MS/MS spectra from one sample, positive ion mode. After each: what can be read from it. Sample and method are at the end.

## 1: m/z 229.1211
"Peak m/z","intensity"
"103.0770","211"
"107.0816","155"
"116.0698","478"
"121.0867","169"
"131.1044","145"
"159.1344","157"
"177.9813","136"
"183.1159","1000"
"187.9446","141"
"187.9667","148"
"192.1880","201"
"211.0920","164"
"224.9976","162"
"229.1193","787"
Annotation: Mass differences fit CH2O2 to 183.1159. Observed at 50 s.

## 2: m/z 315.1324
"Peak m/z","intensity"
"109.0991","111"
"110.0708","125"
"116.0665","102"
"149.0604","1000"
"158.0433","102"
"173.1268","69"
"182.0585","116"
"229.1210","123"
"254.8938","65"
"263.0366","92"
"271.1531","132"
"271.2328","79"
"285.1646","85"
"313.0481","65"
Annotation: Ranked ion formulas (unconfirmed): C17H19N2O4+ (46% of fragment height). Observed at 106 s.

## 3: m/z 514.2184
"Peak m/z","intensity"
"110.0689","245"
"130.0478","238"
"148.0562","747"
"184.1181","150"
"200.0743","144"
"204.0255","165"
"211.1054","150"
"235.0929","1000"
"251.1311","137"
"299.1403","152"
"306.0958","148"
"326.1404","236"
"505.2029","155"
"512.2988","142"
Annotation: No annotation. Observed at 116 s.

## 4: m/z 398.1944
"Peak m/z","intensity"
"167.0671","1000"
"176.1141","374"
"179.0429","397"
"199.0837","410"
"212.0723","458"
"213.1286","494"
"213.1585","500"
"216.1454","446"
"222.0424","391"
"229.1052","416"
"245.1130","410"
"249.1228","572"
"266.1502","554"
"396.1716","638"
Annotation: Mass differences fit C5H8O4 to 266.1502. Observed at 137 s.

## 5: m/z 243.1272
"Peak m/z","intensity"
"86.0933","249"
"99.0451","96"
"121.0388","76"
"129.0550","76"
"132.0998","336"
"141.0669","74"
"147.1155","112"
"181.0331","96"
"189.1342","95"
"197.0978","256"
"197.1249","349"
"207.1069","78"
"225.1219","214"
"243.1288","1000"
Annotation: Mass differences fit 2 H2O to 207.1069. Observed at 142 s.

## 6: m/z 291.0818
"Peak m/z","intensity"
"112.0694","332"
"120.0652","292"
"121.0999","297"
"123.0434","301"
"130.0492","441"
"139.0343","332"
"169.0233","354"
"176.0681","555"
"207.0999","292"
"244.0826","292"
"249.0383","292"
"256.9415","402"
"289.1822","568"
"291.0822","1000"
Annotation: Small ions: 169.0233 C6H5N2O4+, 120.0652 C4H10NO3+. Observed at 142 s.

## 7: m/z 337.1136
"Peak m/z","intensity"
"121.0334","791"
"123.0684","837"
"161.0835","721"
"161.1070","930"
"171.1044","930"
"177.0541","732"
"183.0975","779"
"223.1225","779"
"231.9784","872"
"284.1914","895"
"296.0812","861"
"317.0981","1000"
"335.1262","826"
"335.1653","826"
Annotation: Mass differences fit C6H8O6 to 161.0835. Observed at 169 s.

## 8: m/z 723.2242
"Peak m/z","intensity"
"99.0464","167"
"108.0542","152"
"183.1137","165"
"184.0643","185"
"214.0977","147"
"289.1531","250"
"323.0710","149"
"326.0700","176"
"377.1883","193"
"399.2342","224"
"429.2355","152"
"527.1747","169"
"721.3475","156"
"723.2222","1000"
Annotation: Ion C35H40NaO15+, likely [M+Na]+ of C35H40O15; structure open. Another ion of the same compound would help confirm this. Observed at 225 s.

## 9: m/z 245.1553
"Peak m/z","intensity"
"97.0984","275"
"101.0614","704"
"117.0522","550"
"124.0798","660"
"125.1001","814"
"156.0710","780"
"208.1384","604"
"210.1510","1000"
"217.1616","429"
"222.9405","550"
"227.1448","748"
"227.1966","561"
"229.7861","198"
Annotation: Mass differences fit H2O to 227.1448, CO to 217.1616. Observed at 246 s.

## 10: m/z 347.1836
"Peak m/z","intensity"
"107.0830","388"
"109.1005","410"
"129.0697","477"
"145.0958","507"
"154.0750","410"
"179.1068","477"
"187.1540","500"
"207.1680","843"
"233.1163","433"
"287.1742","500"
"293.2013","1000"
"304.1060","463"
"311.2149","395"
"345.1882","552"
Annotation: Small ions: 145.0958 C6H13N2O2+, 129.0697 C10H9+. Observed at 266 s.

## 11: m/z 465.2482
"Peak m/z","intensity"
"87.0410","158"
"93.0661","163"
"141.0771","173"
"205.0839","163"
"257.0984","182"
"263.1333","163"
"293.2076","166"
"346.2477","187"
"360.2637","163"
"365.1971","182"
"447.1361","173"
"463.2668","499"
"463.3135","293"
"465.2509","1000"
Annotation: No confident match or formula. Observed at 275 s.

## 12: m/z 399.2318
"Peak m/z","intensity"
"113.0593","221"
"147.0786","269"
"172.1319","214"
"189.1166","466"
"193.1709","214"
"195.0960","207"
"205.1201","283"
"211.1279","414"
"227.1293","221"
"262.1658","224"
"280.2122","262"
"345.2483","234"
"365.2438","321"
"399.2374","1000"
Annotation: Mass differences fit H2S to 365.2438. Observed at 278 s.

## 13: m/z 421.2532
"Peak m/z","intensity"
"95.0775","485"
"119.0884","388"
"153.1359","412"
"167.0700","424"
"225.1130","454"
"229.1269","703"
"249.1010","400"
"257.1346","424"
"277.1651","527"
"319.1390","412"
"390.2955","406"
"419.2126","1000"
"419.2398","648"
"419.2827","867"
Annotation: Not annotated. Observed at 303 s.

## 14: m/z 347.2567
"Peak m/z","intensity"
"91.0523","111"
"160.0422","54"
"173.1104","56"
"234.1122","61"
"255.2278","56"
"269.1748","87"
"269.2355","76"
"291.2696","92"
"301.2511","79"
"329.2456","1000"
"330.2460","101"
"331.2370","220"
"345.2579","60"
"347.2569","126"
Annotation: Ion C22H35O3+, likely [M+H]+ of C22H34O3; structure open. Observed at 362 s.
Peak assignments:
  m/z 291.2696 C20H35O+ (C2O2 lost)
  m/z 301.2511 C21H33O+ (CH2O2 lost)
  m/z 329.2456 C22H33O2+ (H2O lost)
  m/z 347.2569 C22H35O3+ (precursor)

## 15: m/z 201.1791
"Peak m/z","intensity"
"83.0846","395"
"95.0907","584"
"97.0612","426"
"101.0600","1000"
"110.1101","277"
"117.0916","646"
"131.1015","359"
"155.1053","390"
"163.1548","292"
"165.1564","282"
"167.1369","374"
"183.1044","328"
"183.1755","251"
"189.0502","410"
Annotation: Unassigned. Observed at 372 s.

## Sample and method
Organism or sample type: Homo sapiens
MS platform: maXis
Preparation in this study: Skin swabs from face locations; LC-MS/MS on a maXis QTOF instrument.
Time: end of washout, week 4
Material: facial skin swab
Treatment: no cleanser (washout, water only)
Title: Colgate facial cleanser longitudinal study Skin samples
